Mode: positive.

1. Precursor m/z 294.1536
mz:86.085 ab:71, mz:99.078 ab:93, mz:137.050 ab:71, mz:138.030 ab:87, mz:143.034 ab:71 <C6H7O4+>, mz:148.085 ab:136, mz:157.048 ab:74, mz:161.068 ab:87, mz:163.079 ab:74, mz:164.103 ab:106, mz:166.026 ab:90, mz:174.102 ab:74, mz:186.071 ab:71, mz:187.102 ab:79, mz:200.016 ab:98, mz:204.080 ab:93, mz:205.195 ab:85, mz:207.051 ab:90, mz:212.085 ab:93, mz:221.086 ab:82, mz:230.138 ab:633 <C11H20NO4+ (loss of CH2O2 + H2O)>, mz:231.113 ab:82, mz:231.145 ab:106, mz:239.163 ab:82, mz:248.150 ab:131, mz:250.110 ab:90, mz:258.095 ab:120, mz:258.133 ab:117 <C12H20NO5+ (loss of 2 H2O)>, mz:261.005 ab:87, mz:267.004 ab:87, mz:276.078 ab:79, mz:276.145 ab:999 <C12H22NO6+ (loss of H2O)>, mz:277.115 ab:87, mz:283.016 ab:87, mz:292.130 ab:87, mz:294.154 ab:210 <C12H24NO7+ precursor>
C12H24NO7+; most likely C12H23NO7 as [M+H]+. No structure assigned. A better scan would help confirm this. (p = 0.84). RT 0.5 min.

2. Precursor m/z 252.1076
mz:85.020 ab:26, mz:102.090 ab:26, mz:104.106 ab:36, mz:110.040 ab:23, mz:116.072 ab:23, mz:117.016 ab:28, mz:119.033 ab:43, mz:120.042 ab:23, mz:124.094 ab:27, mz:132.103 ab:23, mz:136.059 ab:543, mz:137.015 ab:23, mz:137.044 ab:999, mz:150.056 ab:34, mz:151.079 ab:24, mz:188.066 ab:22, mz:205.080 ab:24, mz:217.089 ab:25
Composition C10H14N5O3+; not identified further. A better scan would help confirm this. Some main peaks are unassigned, so the spectrum may be mixed. RT 0.5 min.

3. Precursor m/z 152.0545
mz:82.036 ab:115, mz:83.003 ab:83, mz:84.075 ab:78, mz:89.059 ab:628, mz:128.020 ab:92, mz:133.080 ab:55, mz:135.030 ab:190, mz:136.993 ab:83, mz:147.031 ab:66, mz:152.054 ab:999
Composition C4H10NO5+; not identified further. A better scan would help confirm this. RT 0.5 min.

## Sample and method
Organism: Homo sapiens
Instrument: maXis
Study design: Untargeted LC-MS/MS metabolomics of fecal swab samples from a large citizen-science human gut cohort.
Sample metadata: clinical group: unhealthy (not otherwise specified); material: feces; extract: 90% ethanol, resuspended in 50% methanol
Title: AmericanGut3K dataset
